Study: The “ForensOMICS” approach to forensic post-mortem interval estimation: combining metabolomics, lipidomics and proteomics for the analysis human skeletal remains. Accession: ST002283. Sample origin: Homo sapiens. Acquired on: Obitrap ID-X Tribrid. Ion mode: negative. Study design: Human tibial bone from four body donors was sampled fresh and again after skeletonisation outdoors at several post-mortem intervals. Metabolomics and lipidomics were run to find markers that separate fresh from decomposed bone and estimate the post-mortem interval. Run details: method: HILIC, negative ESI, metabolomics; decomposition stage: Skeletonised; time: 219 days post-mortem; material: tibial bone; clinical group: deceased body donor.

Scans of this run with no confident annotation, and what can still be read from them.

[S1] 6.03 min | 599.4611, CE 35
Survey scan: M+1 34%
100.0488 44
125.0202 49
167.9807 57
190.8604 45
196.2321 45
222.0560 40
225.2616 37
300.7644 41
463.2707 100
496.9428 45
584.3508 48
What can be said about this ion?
Composition C36H64NaO5-; not identified further. Another ion of the same compound would help confirm this. Some main peaks are unassigned, so the spectrum may be mixed.

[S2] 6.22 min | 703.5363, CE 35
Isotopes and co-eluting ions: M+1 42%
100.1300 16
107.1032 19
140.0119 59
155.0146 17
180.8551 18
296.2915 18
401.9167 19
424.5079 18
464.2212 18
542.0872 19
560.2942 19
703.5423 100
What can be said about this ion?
Ion formula probably C38H76N2O7P-. Another ion of the same compound would help confirm this.

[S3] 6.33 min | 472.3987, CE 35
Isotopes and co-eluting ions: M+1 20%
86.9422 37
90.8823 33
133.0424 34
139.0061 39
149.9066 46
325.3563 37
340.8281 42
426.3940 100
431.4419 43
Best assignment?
Ion formula probably C27H54NO5-. Some main peaks are unassigned, so the spectrum may be mixed.

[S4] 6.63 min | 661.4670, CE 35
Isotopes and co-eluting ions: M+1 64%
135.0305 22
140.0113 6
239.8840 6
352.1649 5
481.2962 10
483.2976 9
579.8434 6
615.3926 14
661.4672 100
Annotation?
Ion formula probably C37H64F3O6-. Another ion of the same compound would help confirm this.

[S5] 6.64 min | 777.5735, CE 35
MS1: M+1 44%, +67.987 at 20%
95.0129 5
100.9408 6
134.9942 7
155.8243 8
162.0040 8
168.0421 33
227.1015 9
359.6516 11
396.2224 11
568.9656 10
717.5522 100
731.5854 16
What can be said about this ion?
Ion formula probably C41H82N2O9P-.
Assigned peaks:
  717.5522: C39H78N2O7P- (loss of C2H4O2)
  227.1015: C10H15N2O4-
  168.0421: C4H11NO4P-
  162.0040: C4H4NO6-
  134.9942: C3H3O6-
  95.0129: C5H3O2-

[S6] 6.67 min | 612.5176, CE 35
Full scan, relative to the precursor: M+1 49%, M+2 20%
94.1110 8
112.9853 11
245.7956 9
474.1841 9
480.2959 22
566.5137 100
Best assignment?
Ranked ion formulas (unconfirmed): C36H70NO6-, score 0.22. Precursor loses CH2O2 to 566.5137.

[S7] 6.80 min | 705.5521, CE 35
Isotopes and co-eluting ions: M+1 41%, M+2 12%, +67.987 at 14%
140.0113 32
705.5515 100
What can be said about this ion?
Tentatively the lipid PE-Cer 36:0;O3 (C38H79N2O7P, [M-H]-).
Assigned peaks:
  705.5515: precursor
  140.0113: C2H7NO4P-

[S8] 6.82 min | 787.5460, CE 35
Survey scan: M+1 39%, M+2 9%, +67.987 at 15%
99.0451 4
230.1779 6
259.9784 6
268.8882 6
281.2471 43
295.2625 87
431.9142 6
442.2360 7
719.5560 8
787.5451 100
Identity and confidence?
Ion formula probably C43H80O10P-.
Assigned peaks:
  787.5451: precursor
  295.2625: C19H35O2-
  281.2471: C18H33O2-
  99.0451: C5H7O2-
